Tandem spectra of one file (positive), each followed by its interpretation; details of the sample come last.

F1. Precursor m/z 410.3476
81.070:62[C6H9+] 85.101:276[C6H13+] 89.060:999 109.101:116[C8H13+] 119.085:54[C9H11+] 127.930:60 133.086:588 138.975:52 155.007:54 177.112:143 194.952:70 195.123:114[C8H19O5+] 217.160:63[C15H21O+] 221.116:57 239.149:344[C10H23O6+] 369.201:88 374.305:87 393.323:251
Call: [M+NH4]+ of C21H44O6; a weak lead is 2-[2-[2-[2-(2-undecoxyethoxy)ethoxy]ethoxy]ethoxy]ethanol, CCCCCCCCCCCOCCOCCOCCOCCOCCO or something close to it. Class: Organooxygen compounds. Estimated probability 0.64. Observed at 642 s.
Structure candidates for C21H44O6 [M+NH4]+, most likely first: 2-[2-[2-[2-(2-undecoxyethoxy)ethoxy]ethoxy]ethoxy]ethanol, CCCCCCCCCCCOCCOCCOCCOCCOCCO (64%); CC(C)CCCCCCCCOCCOCCOCCOCCOCCO (5%); not listed (31%)

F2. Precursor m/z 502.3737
85.101:260[C6H13+] 87.044:75[C4H7O2+] 89.060:999 91.054:28 93.070:71[C7H9+] 121.065:558[C8H9O+] 133.086:660 135.080:27 147.081:123[C10H11O+] 149.096:39 163.112:29 165.091:430[C10H13O2+] 177.112:178 191.107:25 209.117:159[C12H17O3+] 247.206:278[C17H27O+] 271.154:55[C14H23O5+] 291.232:354 315.180:38 335.258:46 359.207:426[C18H31O7+] 485.348:212[C27H49O7+]
Call: [M+NH4]+ of C27H48O7; a weak lead is CCCCCCCCCc1ccc(OCCOCCOCCOCCOCCOCCO)cc1 or something close to it. Class: Benzene and substituted derivatives. Estimated probability 0.51. Observed at 642 s.
Structure candidates for C27H48O7 [M+NH4]+, most likely first: CCCCCCC(C)(C)c1ccc(OCCOCCOCCOCCOCCOCCO)cc1 (21%); CCCCCCCCCc1ccc(OCCOCCOCCOCCOCCOCCO)cc1 (14%); not listed (65%)

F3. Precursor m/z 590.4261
85.101:208[C6H13+] 87.044:146[C4H7O2+] 89.060:999 121.065:271[C8H9O+] 131.070:49[C6H11O3+] 133.086:704 135.080:37 147.080:124[C10H11O+] 149.096:74[C10H13O+] 163.112:46[C11H15O+] 165.091:181[C10H13O2+] 177.112:195 191.106:34 209.117:73[C12H17O3+] 221.138:35 247.206:255[C17H27O+] 273.222:35 291.232:419[C19H31O2+] 335.258:68 447.259:73[C22H39O9+] 573.400:135[C31H57O9+] 590.428:34[C31H60NO9+ (precursor)]
Call: [M+NH4]+ of C31H56O9; a weak lead is CCCCCCCCCc1ccc(OCCOCCOCCOCCOCCOCCOCCOCCO)cc1 or something close to it. Estimated probability 0.52. Observed at 642 s.
Structure candidates for C31H56O9 [M+NH4]+, most likely first: CCCCCCCCCc1ccc(OCCOCCOCCOCCOCCOCCOCCOCCO)cc1 (30%); CCCCCCC(C)(C)c1ccc(OCCOCCOCCOCCOCCOCCOCCOCCO)cc1 (20%); not listed (50%)

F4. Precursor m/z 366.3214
83.086:84[C6H11+] 85.101:214[C6H13+] 89.060:999 91.054:166[C7H7+] 95.086:105[C7H11+] 107.070:108[C4H11O3+] 109.101:84[C8H13+] 119.085:89[C9H11+] 133.086:387 133.101:99[C10H13+] 145.101:97[C11H13+] 151.096:134[C6H15O4+] 159.117:112[C12H15+] 162.128:83[C11H16N+] 174.128:72 177.112:128 195.123:422[C8H19O5+] 201.164:65[C15H21+] 204.140:69 240.269:129[C16H34N+] 349.296:345[C19H41O5+] 366.316:97
Call: [M+NH4]+ of C19H40O5; a weak lead is 2-[2-[2-(2-undecoxyethoxy)ethoxy]ethoxy]ethanol, CCCCCCCCCCCOCCOCCOCCOCCO or something close to it. Estimated probability 0.51. Observed at 643 s.
Structure candidates for C19H40O5 [M+NH4]+, most likely first: 2-[2-[2-(2-undecoxyethoxy)ethoxy]ethoxy]ethanol, CCCCCCCCCCCOCCOCCOCCOCCO (27%); not listed (73%)

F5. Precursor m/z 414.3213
85.101:246[C6H13+] 89.060:536 91.054:25 93.070:90[C7H9+] 95.049:28 121.065:754[C8H9O+] 133.086:259 147.080:58[C10H11O+] 165.091:492[C10H13O2+] 177.112:69 183.102:44[C10H15O3+] 209.117:135[C12H17O3+] 227.128:26 247.206:55 271.154:999[C14H23O5+] 291.232:54 397.295:76[C23H41O5+]
Call: Ion C23H44NO5+, likely [M+NH4]+ of C23H40O5; structure open. Estimated probability 1.00. Observed at 643 s.
Structure candidates for C23H40O5 [M+NH4]+, most likely first: CCCCCCC(C)(C)c1ccc(OCCOCCOCCOCCO)cc1 (30%); not listed (70%)

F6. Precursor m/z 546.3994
85.101:210[C6H13+] 87.044:117[C4H7O2+] 89.060:999 93.070:43[C7H9+] 107.070:28 121.065:370[C8H9O+] 131.070:31 133.086:676 135.080:55[C9H11O+] 147.080:122[C10H11O+] 149.096:91[C10H13O+] 163.112:60[C11H15O+] 165.091:247[C10H13O2+] 177.112:190 191.107:38 209.117:120[C12H17O3+] 247.206:237[C17H27O+] 291.232:352[C19H31O2+] 315.180:36 335.258:77 403.233:178[C20H35O8+] 529.374:162[C29H53O8+]
Call: [M+NH4]+ of C29H52O8; a weak lead is CCCCCCCCCc1ccc(OCCOCCOCCOCCOCCOCCOCCO)cc1 or something close to it. Class: Benzene and substituted derivatives. Estimated probability 0.52. Observed at 643 s.
Structure candidates for C29H52O8 [M+NH4]+, most likely first: CCCCCCCCCc1ccc(OCCOCCOCCOCCOCCOCCOCCO)cc1 (22%); CCCCCCC(C)(C)c1ccc(OCCOCCOCCOCCOCCOCCOCCO)cc1 (18%); not listed (60%)

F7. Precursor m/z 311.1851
81.070:21 95.086:30 111.044:41[C6H7O2+] 121.101:23 153.055:83[C8H9O3+] 181.050:43[C9H9O4+] 181.122:28 191.107:43[C12H15O2+] 209.117:999[C12H17O3+] 237.112:811[C13H17O4+] 255.123:156[C13H19O5+] 293.175:64[C17H25O4+] 293.247:47 311.186:53[C17H27O5+ (precursor)]
Call: Ion C17H27O5+, likely [M+H]+ of C17H26O5; structure open. Estimated probability 0.83. Observed at 644 s.

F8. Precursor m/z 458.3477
85.101:249[C6H13+] 87.044:37 89.060:896 91.054:36 93.070:92[C7H9+] 119.049:26 121.065:797[C8H9O+] 133.086:704 135.080:44[C9H11O+] 147.080:117[C10H11O+] 149.096:56[C10H13O+] 163.112:35 165.091:579[C10H13O2+] 177.112:118 209.117:242[C12H17O3+] 227.128:60[C12H19O4+] 247.206:205[C17H27O+] 271.154:50[C14H23O5+] 291.232:255 315.181:999[C16H27O6+] 335.258:37 441.321:258[C25H45O6+]
Call: [M+NH4]+ of C25H44O6; a weak lead is CCCCCCCCCc1ccc(OCCOCCOCCOCCOCCO)cc1 or something close to it. Estimated probability 0.51. Observed at 644 s.
Structure candidates for C25H44O6 [M+NH4]+, most likely first: CCCCCCC(C)(C)c1ccc(OCCOCCOCCOCCOCCO)cc1 (28%); CCCCCCCCCc1ccc(OCCOCCOCCOCCOCCO)cc1 (14%); not listed (58%)

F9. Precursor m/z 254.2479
81.070:252[C6H9+] 83.086:567[C6H11+] 93.070:114[C7H9+] 95.086:249[C7H11+] 97.065:157[C6H9O+] 97.101:446[C7H13+] 100.076:181[C5H10NO+] 107.086:148[C8H11+] 109.101:163[C8H13+] 111.081:164[C7H11O+] 111.117:151[C8H15+] 114.091:185[C6H12NO+] 121.101:217[C9H13+] 123.117:127[C9H15+] 125.096:115[C8H13O+] 128.107:105[C7H14NO+] 135.117:285[C10H15+] 149.133:227 163.148:146 219.211:495[C16H27+] 237.221:347[C16H29O+] 254.248:999[C16H32NO+ (precursor)]
Call: Ion C16H32NO+, likely [M+H]+ of C16H31NO; structure open. Class: Fatty Acyls. Estimated probability 0.74. Observed at 649 s.

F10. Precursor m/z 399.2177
81.070:54[C6H9+] 83.086:167[C6H11+] 95.086:114[C7H11+] 98.984:54 101.096:184[C6H13O+] 107.086:52[C8H11+] 109.101:52[C8H13+] 135.117:36 142.939:265 143.011:87 150.104:34 159.009:999 199.073:486 263.199:49[C15H28NaO2+] 287.128:80 296.296:46 299.163:176 310.311:78 313.181:744[C15H30NaO3S+] 315.157:62 358.152:58 399.218:461[C19H36NaO5S+ (precursor)]
Call: Ion C19H36NaO5S+, likely [M+Na]+ of C19H36O5S; structure open. Another ion of the same compound would help confirm this. Estimated probability 0.83. Observed at 649 s.

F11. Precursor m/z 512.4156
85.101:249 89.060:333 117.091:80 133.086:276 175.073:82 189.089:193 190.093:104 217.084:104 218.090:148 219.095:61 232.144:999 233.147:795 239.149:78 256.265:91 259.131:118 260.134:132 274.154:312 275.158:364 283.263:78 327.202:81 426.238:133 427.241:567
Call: Ion formula probably C26H58NO8+. This scan alone may not settle the call. Observed at 650 s.

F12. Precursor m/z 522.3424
117.091:24 153.091:44[C9H13O2+] 155.071:42[C8H11O3+] 165.091:32 207.102:26 209.153:20 222.162:68 247.170:43[C16H23O2+] 250.157:127[C15H22O3+•] 263.131:27 263.165:175[C16H23O3+] 319.191:32 335.185:38 346.214:23 347.186:51[C20H27O5+] 365.198:22 403.249:96[C24H35O5+] 419.245:22 431.242:41 449.256:27 487.306:999[C29H43O6+] 505.318:24
Call: Ion C29H48NO7+, likely [M+NH4]+ of C29H44O7; structure open. Estimated probability 0.89. Observed at 651 s.

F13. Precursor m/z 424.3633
83.086:75[C6H11+] 85.101:999[C6H13+] 87.044:32 89.060:659 99.117:117[C7H15+] 101.097:40 103.076:49[C5H11O2+] 107.070:44[C4H11O3+] 111.117:41[C8H15+] 117.091:190[C6H13O2+] 133.086:532 139.149:41[C10H19+] 141.164:172[C10H21+] 151.097:264[C6H15O4+] 177.112:31 191.128:79[C9H19O4+] 199.205:35 209.139:137[C9H21O5+] 239.149:132[C10H23O6+] 257.249:37 267.181:75[C12H27O6+] 407.338:106[C22H47O6+]
Call: [M+NH4]+ of C22H46O6; a weak lead is Laureth-5, CCCCCCCCCCCCOCCOCCOCCOCCOCCO or something close to it. Estimated probability 0.67. Observed at 653 s.

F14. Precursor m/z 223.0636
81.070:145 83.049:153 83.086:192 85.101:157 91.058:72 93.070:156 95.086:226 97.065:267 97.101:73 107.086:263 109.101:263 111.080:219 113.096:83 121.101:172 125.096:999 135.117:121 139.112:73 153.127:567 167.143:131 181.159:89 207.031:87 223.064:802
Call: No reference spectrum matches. No formula scored well. Small ions: 125.096 C8H13O+, 113.096 C7H13O+, 111.080 C7H11O+, 107.086 C8H11+, 97.101 C7H13+, 97.065 C6H9O+, 95.086 C7H11+, 93.070 C7H9+, 85.101 C6H13+, 83.086 C6H11+, 83.049 C5H7O+, 81.070 C6H9+. Observed at 654 s.

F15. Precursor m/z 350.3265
85.101:534[C6H13+] 89.060:811 99.117:48[C7H15+] 107.070:63[C4H11O3+] 111.117:21 113.133:29 127.148:20 133.086:232 151.097:999[C6H15O4+] 333.301:204[C19H41O4+]
Call: [M+NH4]+ of C19H40O4; a weak lead is 2-[2-(2-tridecoxyethoxy)ethoxy]ethanol, CCCCCCCCCCCCCOCCOCCOCCO or something close to it. Estimated probability 0.57. Observed at 654 s.
Structure candidates for C19H40O4 [M+NH4]+, most likely first: 2-[2-(2-tridecoxyethoxy)ethoxy]ethanol, CCCCCCCCCCCCCOCCOCCOCCO (57%); not listed (43%)

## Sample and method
Source given for the study: environmental samples
Acquired on: Q Exactive
Material: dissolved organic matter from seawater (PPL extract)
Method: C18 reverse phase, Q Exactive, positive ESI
Extract: solid phase extraction (PPL), methanol
Dataset: Lab ETNP 2017 and 2018
